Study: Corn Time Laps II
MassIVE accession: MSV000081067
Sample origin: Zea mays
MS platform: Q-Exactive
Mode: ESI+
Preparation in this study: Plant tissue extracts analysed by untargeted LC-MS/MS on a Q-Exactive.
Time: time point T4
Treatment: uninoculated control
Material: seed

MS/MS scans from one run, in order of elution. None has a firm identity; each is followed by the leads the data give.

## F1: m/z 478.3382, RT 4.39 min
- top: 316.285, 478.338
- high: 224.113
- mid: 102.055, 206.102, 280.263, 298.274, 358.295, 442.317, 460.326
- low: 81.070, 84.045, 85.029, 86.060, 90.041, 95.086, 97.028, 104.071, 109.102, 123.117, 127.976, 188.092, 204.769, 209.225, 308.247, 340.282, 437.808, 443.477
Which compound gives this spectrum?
Tentatively the lipid HexCer 18:0;O2 (C24H47NO8, [M+H]+). Confidence 0.59.
Peak formulas, by exact mass: 81.070 = C6H9+; 84.045 = C4H6NO+; 85.029 = C4H5O2+; 86.060 = C4H8NO+; 95.086 = C7H11+; 97.028 = C5H5O2+; 102.055 = C4H8NO2+; 104.071 = C4H10NO2+; 109.102 = C8H13+; 188.092 = C8H14NO4+; 206.102 = C8H16NO5+; 224.113 = C8H18NO6+; 280.263 = C18H34NO+; 298.274 = C18H36NO2+; 316.285 = C18H38NO3+; 358.295 = C20H40NO4+; 442.317 = C24H44NO6+ loss of 2 H2O; 460.326 = C24H46NO7+ loss of H2O; 478.338 = C24H48NO8+ (precursor)

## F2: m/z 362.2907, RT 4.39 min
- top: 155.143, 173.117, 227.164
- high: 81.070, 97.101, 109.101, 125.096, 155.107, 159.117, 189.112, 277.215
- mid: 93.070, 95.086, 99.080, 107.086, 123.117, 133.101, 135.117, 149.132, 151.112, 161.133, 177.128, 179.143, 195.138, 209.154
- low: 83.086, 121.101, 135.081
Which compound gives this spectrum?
Tentatively the lipid FA 19:1;O3 (C19H36O5, [M+NH4]+). Confidence 0.69.
Peak formulas, by exact mass: 81.070 = C6H9+; 83.086 = C6H11+; 93.070 = C7H9+; 95.086 = C7H11+; 97.101 = C7H13+; 99.080 = C6H11O+; 107.086 = C8H11+; 109.101 = C8H13+; 121.101 = C9H13+; 123.117 = C9H15+; 125.096 = C8H13O+; 133.101 = C10H13+; 135.081 = C9H11O+; 135.117 = C10H15+; 149.132 = C11H17+; 151.112 = C10H15O+; 155.107 = C9H15O2+; 155.143 = C10H19O+; 159.117 = C12H15+; 161.133 = C12H17+; 173.117 = C9H17O3+; 177.128 = C12H17O+; 179.143 = C12H19O+; 189.112 = C9H17O4+; 195.138 = C12H19O2+; 277.215 = C18H29O2+ loss of CH11NO3

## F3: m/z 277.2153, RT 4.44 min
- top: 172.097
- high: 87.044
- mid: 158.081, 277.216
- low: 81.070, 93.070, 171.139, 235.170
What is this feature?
Tentative composition C18H29O2+. A better scan would help confirm this. Much of the strong signal is not assigned to this ion.

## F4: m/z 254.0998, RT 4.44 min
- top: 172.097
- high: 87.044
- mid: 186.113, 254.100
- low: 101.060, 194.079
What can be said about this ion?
[M+Na]+ of C10H17NO5; best candidate, uncertain: 2-[acetyl(2-acetyloxyethyl)amino]ethyl acetate, CC(=O)OCCN(CCOC(C)=O)C(C)=O. Confidence 0.65.
Peak formulas, by exact mass: 87.044 = C4H7O2+; 101.060 = C5H9O2+; 172.097 = C8H14NO3+ loss of C2H3NaO2; 186.113 = C9H16NO3+ loss of CHNaO2; 254.100 = C10H17NNaO5+ (precursor)
Structure candidates for C10H17NO5 [M+Na]+, most likely first: 2-[acetyl(2-acetyloxyethyl)amino]ethyl acetate, CC(=O)OCCN(CCOC(C)=O)C(C)=O 65%; other 35%

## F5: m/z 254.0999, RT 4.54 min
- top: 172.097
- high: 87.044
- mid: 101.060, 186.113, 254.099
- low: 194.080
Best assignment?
[M+Na]+ of C10H17NO5; best candidate, uncertain: 2-[acetyl(2-acetyloxyethyl)amino]ethyl acetate, CC(=O)OCCN(CCOC(C)=O)C(C)=O. Likely class: Carboxylic acids and derivatives. Confidence 0.65.
Peak formulas, by exact mass: 87.044 = C4H7O2+; 101.060 = C5H9O2+; 172.097 = C8H14NO3+ loss of C2H3NaO2; 186.113 = C9H16NO3+ loss of CHNaO2; 194.080 = C8H13NNaO3+ loss of C2H4O2; 254.099 = C10H17NNaO5+ (precursor)
Structure candidates for C10H17NO5 [M+Na]+, most likely first: 2-[acetyl(2-acetyloxyethyl)amino]ethyl acetate, CC(=O)OCCN(CCOC(C)=O)C(C)=O 65%; other 35%

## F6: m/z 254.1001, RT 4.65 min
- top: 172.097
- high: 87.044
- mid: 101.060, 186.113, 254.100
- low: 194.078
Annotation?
[M+Na]+ of C10H17NO5; best candidate, uncertain: 2-[acetyl(2-acetyloxyethyl)amino]ethyl acetate, CC(=O)OCCN(CCOC(C)=O)C(C)=O. Confidence 0.65.
Peak formulas, by exact mass: 87.044 = C4H7O2+; 101.060 = C5H9O2+; 172.097 = C8H14NO3+ loss of C2H3NaO2; 186.113 = C9H16NO3+ loss of CHNaO2; 194.078 = C8H13NNaO3+ loss of C2H4O2; 254.100 = C10H17NNaO5+ (precursor)
Structure candidates for C10H17NO5 [M+Na]+, most likely first: 2-[acetyl(2-acetyloxyethyl)amino]ethyl acetate, CC(=O)OCCN(CCOC(C)=O)C(C)=O 65%; other 35%

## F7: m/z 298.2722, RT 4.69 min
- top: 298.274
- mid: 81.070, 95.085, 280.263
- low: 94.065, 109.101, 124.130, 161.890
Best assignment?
Tentative composition C18H36NO2+. Confidence 0.80.
Peak formulas, by exact mass: 81.070 = C6H9+; 94.065 = C6H8N+; 95.085 = C7H11+; 109.101 = C8H13+; 280.263 = C18H34NO+ loss of H2O; 298.274 = C18H36NO2+ (precursor)

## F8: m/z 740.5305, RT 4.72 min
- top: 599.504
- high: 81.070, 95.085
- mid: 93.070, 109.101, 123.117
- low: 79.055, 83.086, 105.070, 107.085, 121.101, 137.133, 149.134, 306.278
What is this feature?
Formula candidates: C41H74NO10+ (score 0.55, explains 88%). The first would be C41H73NO10 as [M+H]+. Assuming C41H74NO10+: fragments: 599.504 C39H67O4+, 306.278 C20H36NO+, 123.117 C9H15+, 121.101 C9H13+, 109.101 C8H13+, 107.085 C8H11+, 95.085 C7H11+, 93.070 C7H9+, 83.086 C6H11+, 81.070 C6H9+, 79.055 C6H7+. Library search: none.
